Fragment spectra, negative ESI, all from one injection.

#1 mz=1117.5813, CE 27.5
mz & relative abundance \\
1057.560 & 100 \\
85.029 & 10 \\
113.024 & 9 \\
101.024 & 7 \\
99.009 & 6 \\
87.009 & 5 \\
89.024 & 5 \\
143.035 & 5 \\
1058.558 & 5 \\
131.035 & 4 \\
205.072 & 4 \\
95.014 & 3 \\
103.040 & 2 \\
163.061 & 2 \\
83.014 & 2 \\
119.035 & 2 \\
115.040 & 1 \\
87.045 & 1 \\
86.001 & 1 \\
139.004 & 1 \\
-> Precursor loses C2H4O2 to 1057.560. Small ions: 113.024 C5H5O3-, 101.024 C4H5O3-, 99.009 C4H3O3-, 85.029 C4H5O2-. Formula: undetermined. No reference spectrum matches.

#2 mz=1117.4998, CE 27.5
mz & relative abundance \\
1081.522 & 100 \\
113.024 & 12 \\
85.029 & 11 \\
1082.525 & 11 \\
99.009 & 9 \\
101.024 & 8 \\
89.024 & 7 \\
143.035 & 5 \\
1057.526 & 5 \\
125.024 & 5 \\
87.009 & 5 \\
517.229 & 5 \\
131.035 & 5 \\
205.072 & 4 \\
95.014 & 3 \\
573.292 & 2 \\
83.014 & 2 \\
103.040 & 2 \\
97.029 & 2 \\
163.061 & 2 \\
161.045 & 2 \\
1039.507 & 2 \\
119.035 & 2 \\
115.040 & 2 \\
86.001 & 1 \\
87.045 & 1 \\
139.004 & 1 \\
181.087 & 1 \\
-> Precursor loses HCl to 1081.522. Small ions: 143.035 C6H7O4-, 125.024 C6H5O3-, 113.024 C5H5O3-, 101.024 C4H5O3-, 99.009 C4H3O3-, 89.024 C3H5O3-, 85.029 C4H5O2-. Formula: undetermined. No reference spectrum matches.

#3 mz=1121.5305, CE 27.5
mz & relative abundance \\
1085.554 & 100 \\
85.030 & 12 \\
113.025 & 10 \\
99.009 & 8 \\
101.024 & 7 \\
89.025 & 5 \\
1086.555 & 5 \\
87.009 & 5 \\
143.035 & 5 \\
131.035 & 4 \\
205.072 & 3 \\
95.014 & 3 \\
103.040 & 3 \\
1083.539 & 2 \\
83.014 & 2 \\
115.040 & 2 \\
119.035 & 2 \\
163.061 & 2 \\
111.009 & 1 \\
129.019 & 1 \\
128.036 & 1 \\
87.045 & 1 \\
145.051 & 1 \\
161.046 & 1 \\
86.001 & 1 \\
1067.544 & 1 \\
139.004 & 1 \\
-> Precursor loses HCl to 1085.554. Small ions: 113.025 C5H5O3-, 101.024 C4H5O3-, 99.009 C4H3O3-, 89.025 C3H5O3-, 87.009 C3H3O3-, 85.030 C4H5O2-. Formula: undetermined. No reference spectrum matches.

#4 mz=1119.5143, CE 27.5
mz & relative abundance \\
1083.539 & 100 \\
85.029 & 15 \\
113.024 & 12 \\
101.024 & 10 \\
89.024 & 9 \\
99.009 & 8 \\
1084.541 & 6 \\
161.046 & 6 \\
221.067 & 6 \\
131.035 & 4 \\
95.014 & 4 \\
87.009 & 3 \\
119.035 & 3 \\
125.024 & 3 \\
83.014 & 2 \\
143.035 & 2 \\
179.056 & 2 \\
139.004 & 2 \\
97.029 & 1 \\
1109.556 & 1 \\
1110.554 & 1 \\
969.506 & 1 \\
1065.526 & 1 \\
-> Precursor loses HCl to 1083.539. Small ions: 161.046 C6H9O5-, 113.024 C5H5O3-, 101.024 C4H5O3-, 99.009 C4H3O3-, 89.024 C3H5O3-, 85.029 C4H5O2-. Formula: undetermined. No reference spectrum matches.

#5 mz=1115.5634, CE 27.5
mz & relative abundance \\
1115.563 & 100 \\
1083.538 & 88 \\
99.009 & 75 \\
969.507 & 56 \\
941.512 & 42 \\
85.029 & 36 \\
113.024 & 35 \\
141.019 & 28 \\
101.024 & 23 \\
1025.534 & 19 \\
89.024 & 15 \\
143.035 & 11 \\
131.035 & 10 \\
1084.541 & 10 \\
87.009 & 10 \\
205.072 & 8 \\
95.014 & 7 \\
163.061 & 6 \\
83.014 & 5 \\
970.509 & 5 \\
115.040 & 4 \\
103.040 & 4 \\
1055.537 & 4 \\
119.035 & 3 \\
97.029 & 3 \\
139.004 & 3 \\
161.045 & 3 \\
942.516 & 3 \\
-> Ion C55H87O23-, likely [M-H]- of C55H88O23; structure open.
Assigned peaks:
83.014: C4H3O2-
85.029: C4H5O2-
87.009: C3H3O3-
89.024: C3H5O3-
95.014: C5H3O2-
99.009: C4H3O3-
101.024: C4H5O3-
103.040: C4H7O3-
113.024: C5H5O3-
115.040: C5H7O3-
131.035: C5H7O4-
141.019: C6H5O4-
143.035: C6H7O4-
163.061: C6H11O5-
205.072: C8H13O6-
941.512: C48H77O18-
969.507: C49H77O19-
1025.534: C52H81O20- loss of C3H6O3
1083.538: C54H83O22- loss of CH4O
1115.563: C55H87O23- (precursor)

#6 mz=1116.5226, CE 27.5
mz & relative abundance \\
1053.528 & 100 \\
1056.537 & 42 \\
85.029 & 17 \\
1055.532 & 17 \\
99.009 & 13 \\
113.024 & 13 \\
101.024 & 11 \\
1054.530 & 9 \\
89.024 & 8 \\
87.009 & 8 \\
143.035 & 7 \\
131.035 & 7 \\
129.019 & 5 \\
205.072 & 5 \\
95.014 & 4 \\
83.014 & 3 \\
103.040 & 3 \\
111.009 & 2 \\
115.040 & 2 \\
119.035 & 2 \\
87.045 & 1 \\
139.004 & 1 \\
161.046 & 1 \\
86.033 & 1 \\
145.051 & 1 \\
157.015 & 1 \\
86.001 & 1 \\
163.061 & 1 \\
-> Small ions: 143.035 C6H7O4-, 131.035 C5H7O4-, 113.024 C5H5O3-, 101.024 C4H5O3-, 99.009 C4H3O3-, 89.024 C3H5O3-, 87.009 C3H3O3-, 85.029 C4H5O2-. Formula: undetermined. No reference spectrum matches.

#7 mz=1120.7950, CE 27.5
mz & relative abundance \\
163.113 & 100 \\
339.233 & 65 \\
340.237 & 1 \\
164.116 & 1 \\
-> A weak lead: PC 58:11, C66H110NO8P, [M+HCOO]-.
Assigned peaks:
163.113: C11H15O-
339.233: C23H31O2-

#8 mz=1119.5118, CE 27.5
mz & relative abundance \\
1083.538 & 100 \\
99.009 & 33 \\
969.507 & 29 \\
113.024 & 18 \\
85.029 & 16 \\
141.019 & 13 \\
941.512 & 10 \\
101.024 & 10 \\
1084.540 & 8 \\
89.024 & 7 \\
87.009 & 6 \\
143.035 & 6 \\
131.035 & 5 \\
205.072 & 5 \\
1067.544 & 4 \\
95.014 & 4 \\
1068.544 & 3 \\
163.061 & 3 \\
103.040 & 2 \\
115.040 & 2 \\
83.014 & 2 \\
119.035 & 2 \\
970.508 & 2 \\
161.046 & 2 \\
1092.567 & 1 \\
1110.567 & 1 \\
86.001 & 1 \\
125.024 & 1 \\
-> Small ions: 143.035 C6H7O4-, 141.019 C6H5O4-, 113.024 C5H5O3-, 101.024 C4H5O3-, 99.009 C4H3O3-, 89.024 C3H5O3-, 87.009 C3H3O3-, 85.029 C4H5O2-. Formula: undetermined. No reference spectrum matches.

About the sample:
Organism listed for the study: Glycine max
Acquired on: Q Exactive
Dataset: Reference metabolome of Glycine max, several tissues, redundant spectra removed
